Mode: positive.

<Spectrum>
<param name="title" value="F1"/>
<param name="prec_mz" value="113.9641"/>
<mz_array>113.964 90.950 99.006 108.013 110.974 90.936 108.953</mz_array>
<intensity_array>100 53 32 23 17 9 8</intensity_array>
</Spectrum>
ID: Reads as inorganic or metal-containing ion. A better scan would help confirm this. RT = 316 s

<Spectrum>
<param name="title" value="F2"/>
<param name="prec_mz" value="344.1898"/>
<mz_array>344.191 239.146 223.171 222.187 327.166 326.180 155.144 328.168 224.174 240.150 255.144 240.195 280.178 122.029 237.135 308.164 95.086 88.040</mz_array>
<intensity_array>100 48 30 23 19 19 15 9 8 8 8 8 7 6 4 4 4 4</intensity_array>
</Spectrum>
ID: C17H30NO4S+; most likely C17H29NO4S as [M+H]+. No structure assigned. RT = 316 s.
Annotated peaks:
88.040: C3H6NO2+
95.086: C7H11+
155.144: C10H19O+ loss of C7H11NO3S
222.187: C14H24NO+ loss of C3H6O3S
223.171: C14H23O2+ loss of C3H7NO2S
239.146: C14H23OS+ loss of C3H7NO3
240.195: C14H26NO2+ loss of C3H4O2S
326.180: C17H28NO3S+ loss of H2O
327.166: C17H27O4S+ loss of NH3
344.191: C17H30NO4S+ (precursor)

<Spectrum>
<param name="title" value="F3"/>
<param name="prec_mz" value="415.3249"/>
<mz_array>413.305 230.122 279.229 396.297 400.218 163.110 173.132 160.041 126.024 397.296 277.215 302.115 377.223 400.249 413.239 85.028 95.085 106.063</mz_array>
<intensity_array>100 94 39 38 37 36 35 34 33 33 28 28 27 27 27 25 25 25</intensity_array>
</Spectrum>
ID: Tentative composition C27H43O3+. A better scan would help confirm this. Some main peaks are unassigned, so the spectrum may be mixed. RT = 317 s

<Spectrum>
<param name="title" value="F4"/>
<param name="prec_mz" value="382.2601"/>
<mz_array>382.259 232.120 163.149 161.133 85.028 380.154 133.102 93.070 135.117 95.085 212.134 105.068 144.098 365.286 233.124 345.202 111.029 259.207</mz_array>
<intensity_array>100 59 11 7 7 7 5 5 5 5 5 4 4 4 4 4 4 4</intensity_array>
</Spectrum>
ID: Tentative composition C21H36NO5+. A better scan would help confirm this. RT = 317 s.
Annotated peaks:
85.028: C4H5O2+
93.070: C7H9+
95.085: C7H11+
111.029: C2H7O5+
133.102: C10H13+
135.117: C10H15+
161.133: C12H17+
163.149: C12H19+
232.120: C10H18NO5+ loss of C11H18
259.207: C18H27O+ loss of C3H9NO4
382.259: C21H36NO5+ (precursor)

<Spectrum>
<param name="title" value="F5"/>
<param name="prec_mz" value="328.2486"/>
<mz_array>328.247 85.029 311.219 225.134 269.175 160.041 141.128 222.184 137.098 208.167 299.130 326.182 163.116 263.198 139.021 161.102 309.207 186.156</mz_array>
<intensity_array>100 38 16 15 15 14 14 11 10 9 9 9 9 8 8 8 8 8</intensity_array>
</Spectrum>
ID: Tentative composition C18H34NO4+. RT = 318 s

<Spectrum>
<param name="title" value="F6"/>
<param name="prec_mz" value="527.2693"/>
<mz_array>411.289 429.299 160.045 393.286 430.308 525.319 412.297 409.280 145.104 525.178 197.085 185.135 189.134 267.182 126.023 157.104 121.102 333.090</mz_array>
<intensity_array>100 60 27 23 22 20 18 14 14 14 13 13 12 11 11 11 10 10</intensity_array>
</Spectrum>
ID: C27H43O8S+; most likely C27H42O8S as [M+H]+. No structure assigned. A better scan would help confirm this. RT = 318 s.
Annotated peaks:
121.102: C9H13+
145.104: C8H17S+
157.104: C9H17S+
185.135: C11H21S+
197.085: C7H17O4S+
267.182: C12H27O6+
411.289: C24H43O3S+ loss of C3O5
429.299: C27H41O4+ loss of H2O4S

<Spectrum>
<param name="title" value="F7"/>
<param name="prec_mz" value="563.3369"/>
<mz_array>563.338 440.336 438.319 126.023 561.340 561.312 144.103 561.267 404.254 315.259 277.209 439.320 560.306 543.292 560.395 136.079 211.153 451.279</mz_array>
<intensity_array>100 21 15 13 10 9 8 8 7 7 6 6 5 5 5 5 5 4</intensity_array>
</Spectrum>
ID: Tentative composition C27H51N2O8S+. A better scan would help confirm this. RT = 319 s.
Annotated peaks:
126.023: C2H8NO3S+
136.079: C5H14NOS+
144.103: C7H14NO2+
211.153: C13H23S+
277.209: C13H29N2O4+
438.319: C25H44NO5+ loss of C2H7NO3S
440.336: C25H46NO5+ loss of C2H5NO3S
563.338: C27H51N2O8S+ (precursor)
Ranked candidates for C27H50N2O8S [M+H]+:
C[N+](C)(C)CC(CC(=O)[O-])OC(=O)CCCCCCCC=CCCCCCCCC(=O)NCCS(=O)(=O)O (in silico), p=0.11
other, p=0.89

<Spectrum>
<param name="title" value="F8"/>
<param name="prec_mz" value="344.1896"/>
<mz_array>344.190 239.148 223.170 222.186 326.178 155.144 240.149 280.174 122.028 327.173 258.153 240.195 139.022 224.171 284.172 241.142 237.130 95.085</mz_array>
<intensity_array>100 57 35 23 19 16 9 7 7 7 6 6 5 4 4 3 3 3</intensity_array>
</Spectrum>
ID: C17H30NO4S+; most likely C17H29NO4S as [M+H]+. No structure assigned. RT = 319 s.
Annotated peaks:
95.085: C7H11+
122.028: C3H8NO2S+
139.022: C7H7OS+
155.144: C10H19O+ loss of C7H11NO3S
222.186: C14H24NO+ loss of C3H6O3S
223.170: C14H23O2+ loss of C3H7NO2S
237.130: C14H21OS+ loss of C3H9NO3
239.148: C14H23OS+ loss of C3H7NO3
240.195: C14H26NO2+ loss of C3H4O2S
241.142: C13H21O4+ loss of C4H9NS
258.153: C13H24NO2S+ loss of C4H6O2
280.174: C16H26NOS+ loss of CH2O2 + H2O
326.178: C17H28NO3S+ loss of H2O
344.190: C17H30NO4S+ (precursor)

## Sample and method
Organism or sample type: Mus musculus
Mass spectrometer: maXis
Run details: material: feces; genotype: Cd8a knockout; health: NASH, obesity, HCC,CD8KO, ABX; treatment: high-fat diet; antibiotics: ampicillin, vancomycin, neomycin, metronidazole; time: 11 months; method: reverse phase C18, ESI positive, maXis Impact HD; extract: ethanol-water (9:1); strain: C57Bl/6
Dataset: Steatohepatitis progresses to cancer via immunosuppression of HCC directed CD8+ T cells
